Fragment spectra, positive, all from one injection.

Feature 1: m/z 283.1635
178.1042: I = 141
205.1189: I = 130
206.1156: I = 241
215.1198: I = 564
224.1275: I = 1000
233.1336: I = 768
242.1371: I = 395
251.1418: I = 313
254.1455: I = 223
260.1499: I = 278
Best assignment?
Ion formula probably C12H24N2NaO4+. This scan alone may not settle the call. Some main peaks are unassigned, so the spectrum may be mixed. Observed at 309 s.

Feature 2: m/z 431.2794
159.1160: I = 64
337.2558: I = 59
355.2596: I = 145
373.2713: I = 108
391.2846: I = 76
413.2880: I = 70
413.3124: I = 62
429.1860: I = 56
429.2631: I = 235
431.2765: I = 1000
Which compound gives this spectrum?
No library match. No formula scored well. Observed at 322 s.

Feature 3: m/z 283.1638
184.1183: I = 72
203.1023: I = 87
206.1159: I = 115
215.1230: I = 560 C9H20NaO4+ (C3H4N2 lost)
224.1266: I = 1000
233.1344: I = 390
242.1386: I = 208
254.1501: I = 109
263.1558: I = 150
272.1581: I = 78
Which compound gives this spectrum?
Ion formula probably C12H24N2NaO4+. This scan alone may not settle the call. (p = 0.74). Observed at 322 s.

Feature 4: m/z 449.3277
145.0896: I = 119
157.1059: I = 123
199.1480: I = 172 C15H19+
213.1646: I = 186 C16H21+
255.2168: I = 150
413.3090: I = 1000 C27H41O3+ (2 H2O lost)
414.3079: I = 230
431.3167: I = 794 C27H43O4+ (H2O lost)
432.3241: I = 174
447.2712: I = 382
What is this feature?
Ion formula probably C27H45O5+. (p = 0.79). Observed at 300 s.

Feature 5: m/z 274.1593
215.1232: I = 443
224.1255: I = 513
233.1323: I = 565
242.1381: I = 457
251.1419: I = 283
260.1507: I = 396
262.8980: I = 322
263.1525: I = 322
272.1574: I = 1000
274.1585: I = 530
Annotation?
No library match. No formula scored well. Observed at 324 s.

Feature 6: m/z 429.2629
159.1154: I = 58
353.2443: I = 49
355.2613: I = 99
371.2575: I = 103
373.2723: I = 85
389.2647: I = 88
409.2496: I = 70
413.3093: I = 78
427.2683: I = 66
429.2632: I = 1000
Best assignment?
Ion formula C24H38NaO5+; adduct and structure open. This ion alone may not settle the call. Observed at 316 s.

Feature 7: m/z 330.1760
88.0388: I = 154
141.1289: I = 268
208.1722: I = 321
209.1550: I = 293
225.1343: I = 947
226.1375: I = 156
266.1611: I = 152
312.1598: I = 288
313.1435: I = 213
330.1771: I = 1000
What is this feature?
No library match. No formula scored well. Losses from the precursor: CH2O2 + H2O to 266.1611. Small ions: 141.1289 C9H17O+, 88.0388 C3H6NO2+. Observed at 306 s.

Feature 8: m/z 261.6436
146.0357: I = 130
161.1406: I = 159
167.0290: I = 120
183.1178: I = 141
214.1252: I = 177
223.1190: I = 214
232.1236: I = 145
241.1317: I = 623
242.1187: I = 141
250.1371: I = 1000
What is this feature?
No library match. No formula scored well. Observed at 316 s.

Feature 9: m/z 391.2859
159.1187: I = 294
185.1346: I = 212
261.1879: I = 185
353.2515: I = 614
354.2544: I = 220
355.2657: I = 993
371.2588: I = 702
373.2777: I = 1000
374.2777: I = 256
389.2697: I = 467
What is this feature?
Ion formula C24H39O4+; adduct and structure open. Observed at 301 s.

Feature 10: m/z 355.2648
135.1178: I = 72 C10H15+
143.0861: I = 77 C11H11+
145.1047: I = 126
159.1184: I = 177 C12H15+ (C12H20O2 lost)
161.1336: I = 93 C12H17+ (C12H18O2 lost)
199.1510: I = 110
271.1666: I = 84 C18H23O2+ (C6H12 lost)
337.2516: I = 146 C24H33O+ (H2O lost)
353.2462: I = 154
355.2647: I = 1000 C24H35O2+ (precursor)
Identity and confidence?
Ion formula probably C24H35O2+. (p = 0.88). Observed at 320 s.

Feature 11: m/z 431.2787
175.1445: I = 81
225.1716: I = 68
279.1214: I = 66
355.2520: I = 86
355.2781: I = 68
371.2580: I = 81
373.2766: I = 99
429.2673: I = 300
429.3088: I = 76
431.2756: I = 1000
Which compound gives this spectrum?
Ion formula C24H40NaO5+; adduct and structure open. This scan alone may not settle the call. Observed at 323 s.

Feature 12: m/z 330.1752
140.0233: I = 110
141.1277: I = 314 C9H17O+ (C7H11NO3S lost)
208.1707: I = 198 C13H22NO+ (C3H6O3S lost)
209.1544: I = 422 C13H21O2+ (C3H7NO2S lost)
210.1621: I = 111
225.1347: I = 959
266.1589: I = 140 C15H24NOS+ (CH2O2 + H2O lost)
312.1636: I = 309 C16H26NO3S+ (H2O lost)
313.1487: I = 115 C16H25O4S+ (NH3 lost)
330.1764: I = 1000 C16H28NO4S+ (precursor)
Identity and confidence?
C16H28NO4S+; most likely C16H27NO4S as [M+H]+. No structure assigned. Class: Carboxylic acids and derivatives. (p = 0.87). Observed at 305 s.

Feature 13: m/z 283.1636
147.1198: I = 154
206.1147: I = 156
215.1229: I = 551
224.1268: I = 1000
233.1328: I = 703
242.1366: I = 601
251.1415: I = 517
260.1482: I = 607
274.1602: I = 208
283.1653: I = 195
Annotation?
Ion formula probably C12H24N2NaO4+. This scan alone may not settle the call. Some main peaks are unassigned, so the spectrum may be mixed. Observed at 308 s.

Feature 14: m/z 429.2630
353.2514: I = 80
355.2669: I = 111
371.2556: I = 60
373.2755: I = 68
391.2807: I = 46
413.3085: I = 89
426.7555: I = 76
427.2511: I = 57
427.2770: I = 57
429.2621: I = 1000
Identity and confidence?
Ion formula C24H38NaO5+; adduct and structure open. This ion alone may not settle the call. Observed at 315 s.

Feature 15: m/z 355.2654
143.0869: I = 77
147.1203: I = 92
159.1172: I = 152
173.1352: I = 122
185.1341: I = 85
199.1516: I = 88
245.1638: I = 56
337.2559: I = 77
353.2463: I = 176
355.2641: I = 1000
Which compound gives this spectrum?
Ion formula probably C24H35O2+. Observed at 319 s.

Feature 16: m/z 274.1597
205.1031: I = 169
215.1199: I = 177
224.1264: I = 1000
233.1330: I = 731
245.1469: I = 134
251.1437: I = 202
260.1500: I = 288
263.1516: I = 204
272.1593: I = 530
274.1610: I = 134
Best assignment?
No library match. No formula scored well. Observed at 323 s.

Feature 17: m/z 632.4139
355.2648: I = 618 C24H35O2+
373.2755: I = 730 C24H37O3+
393.2081: I = 177
429.2336: I = 593
447.2411: I = 1000 C25H35O7+ (C11H23NO lost)
465.2578: I = 422
466.2613: I = 173
614.9067: I = 205
623.4052: I = 177
632.4167: I = 994 C36H58NO8+ (precursor)
What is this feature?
Ion formula probably C36H58NO8+. This scan alone may not settle the call. (p = 0.76). Observed at 309 s.

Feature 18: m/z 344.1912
153.0953: I = 107
161.1353: I = 90 C9H21S+ (C8H9NO4 lost)
223.1729: I = 253
239.1507: I = 70
240.1942: I = 115 C14H26NO2+ (C3H4O2S lost)
255.1465: I = 93
298.1811: I = 106 C16H28NO2S+ (CH2O2 lost)
327.1618: I = 228 C17H27O4S+ (NH3 lost)
328.1686: I = 81
344.1906: I = 1000 C17H30NO4S+ (precursor)
What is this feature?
Ion formula probably C17H30NO4S+. This scan alone may not settle the call. (p = 0.72). Observed at 320 s.

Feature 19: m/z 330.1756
141.1284: I = 384 C9H17O+ (C7H11NO3S lost)
208.1718: I = 429
209.1552: I = 366 C13H21O2+ (C3H7NO2S lost)
225.1328: I = 907 C13H21OS+ (C3H7NO3 lost)
226.1349: I = 200
226.1844: I = 194
244.1388: I = 154 C12H22NO2S+ (C4H6O2 lost)
312.1640: I = 468 C16H26NO3S+ (H2O lost)
313.1508: I = 169
330.1763: I = 1000 C16H28NO4S+ (precursor)
What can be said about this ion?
C16H28NO4S+; most likely C16H27NO4S as [M+H]+. No structure assigned. Class: Carboxylic acids and derivatives. (p = 0.88). Observed at 303 s.

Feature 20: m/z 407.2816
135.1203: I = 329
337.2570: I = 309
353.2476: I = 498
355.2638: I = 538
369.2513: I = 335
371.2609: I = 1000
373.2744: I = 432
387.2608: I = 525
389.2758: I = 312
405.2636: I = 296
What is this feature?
Ion formula C24H39O5+; adduct and structure open. This scan alone may not settle the call. Observed at 309 s.

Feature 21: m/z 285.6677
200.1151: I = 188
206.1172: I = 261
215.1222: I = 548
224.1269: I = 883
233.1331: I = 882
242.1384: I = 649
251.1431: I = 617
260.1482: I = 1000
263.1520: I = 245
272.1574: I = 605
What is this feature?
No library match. No formula scored well. Observed at 306 s.

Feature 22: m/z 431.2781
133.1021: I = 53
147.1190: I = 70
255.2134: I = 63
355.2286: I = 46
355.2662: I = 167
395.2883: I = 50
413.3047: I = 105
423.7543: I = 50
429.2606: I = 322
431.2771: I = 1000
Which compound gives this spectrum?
Ion formula C24H40NaO5+; adduct and structure open. This scan alone may not settle the call. Observed at 324 s.

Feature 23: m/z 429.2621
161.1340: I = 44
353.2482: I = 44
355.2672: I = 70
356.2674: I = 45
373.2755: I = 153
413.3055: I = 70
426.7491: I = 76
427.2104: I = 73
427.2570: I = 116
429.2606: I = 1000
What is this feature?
Ion formula C24H38NaO5+; adduct and structure open. This ion alone may not settle the call. Observed at 313 s.

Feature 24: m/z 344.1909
79.0542: I = 100 C6H7+
121.1045: I = 117
135.1196: I = 70
161.1302: I = 86
163.1512: I = 307
223.1713: I = 310 C14H23O2+ (C3H7NO2S lost)
224.1743: I = 82
239.1460: I = 65 C14H23OS+ (C3H7NO3 lost)
281.1724: I = 91 C16H25O4+ (CH5NS lost)
344.1906: I = 1000 C17H30NO4S+ (precursor)
Which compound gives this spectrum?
C17H30NO4S+; most likely C17H29NO4S as [M+H]+. No structure assigned. This scan alone may not settle the call. (p = 0.74). Observed at 324 s.

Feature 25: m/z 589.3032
297.1264: I = 325 C22H17O+
299.1418: I = 314
333.1837: I = 303
462.2061: I = 246
464.2179: I = 843
465.2248: I = 330 C28H33O6+ (C5H8N4 lost)
466.2326: I = 614
467.2354: I = 302
587.2781: I = 605
589.3032: I = 1000 C33H41N4O6+ (precursor)
Annotation?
C33H41N4O6+; most likely C33H40N4O6 as [M+H]+. No structure assigned. Class: Tetrapyrroles and derivatives. This scan alone may not settle the call. (p = 0.78). Observed at 299 s.
Chance of each structure for C33H40N4O6 [M+H]+: CC=C1C(=CC2=NC(=Cc3[nH]c(CC4NC(=O)C(CC)=C4C)c(C)c3CCC(=O)O)C(CCC(=O)O)=C2C)NC(=O)C1C (in silico) (0.10) | something else (0.90)

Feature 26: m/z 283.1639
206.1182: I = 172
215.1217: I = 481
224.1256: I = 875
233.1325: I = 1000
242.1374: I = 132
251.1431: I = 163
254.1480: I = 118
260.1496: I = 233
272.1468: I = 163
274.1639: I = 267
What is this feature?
Ion formula probably C12H24N2NaO4+. This scan alone may not settle the call. Some main peaks are unassigned, so the spectrum may be mixed. Observed at 324 s.

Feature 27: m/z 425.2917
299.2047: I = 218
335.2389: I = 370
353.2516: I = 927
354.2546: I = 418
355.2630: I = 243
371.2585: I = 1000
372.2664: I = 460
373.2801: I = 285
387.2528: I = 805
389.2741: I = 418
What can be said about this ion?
Ion formula probably C24H41O6+. Observed at 299 s.

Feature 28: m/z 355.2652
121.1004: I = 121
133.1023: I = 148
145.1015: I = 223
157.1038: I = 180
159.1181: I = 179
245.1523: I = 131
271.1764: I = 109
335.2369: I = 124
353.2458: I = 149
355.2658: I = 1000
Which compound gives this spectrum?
Ion formula probably C24H35O2+. Observed at 318 s.

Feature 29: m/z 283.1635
200.1150: I = 189
206.1180: I = 150 C12H16NO2+ (H8NNaO2 lost)
215.1214: I = 330
224.1280: I = 1000 C12H18NO3+ (H6NNaO lost)
233.1322: I = 312
242.1397: I = 305 C12H20NO4+ (H4NNa lost)
254.1498: I = 142
260.1499: I = 143
263.1528: I = 165
272.1599: I = 438
Annotation?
Ion formula probably C12H24N2NaO4+. This scan alone may not settle the call. (p = 0.77). Observed at 323 s.

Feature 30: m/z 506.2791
159.1163: I = 141 C12H15+
213.1670: I = 115 C13H25S+
355.2645: I = 703 C21H39O2S+ (C3H5NO6 lost)
356.2686: I = 167
373.2761: I = 1000 C21H41O3S+ (C3H3NO5 lost)
374.2782: I = 199
408.3112: I = 145 C24H42NO4+ (H2O4S lost)
413.2675: I = 391 C23H41O4S+ (CH3NO4 lost)
472.3425: I = 147
490.3524: I = 171
Best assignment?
Ion formula probably C24H44NO8S+. Class: Steroids and steroid derivatives. (p = 0.57). Observed at 298 s.

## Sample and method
Organism or sample type: Mus musculus
Mass spectrometer: maXis
Preparation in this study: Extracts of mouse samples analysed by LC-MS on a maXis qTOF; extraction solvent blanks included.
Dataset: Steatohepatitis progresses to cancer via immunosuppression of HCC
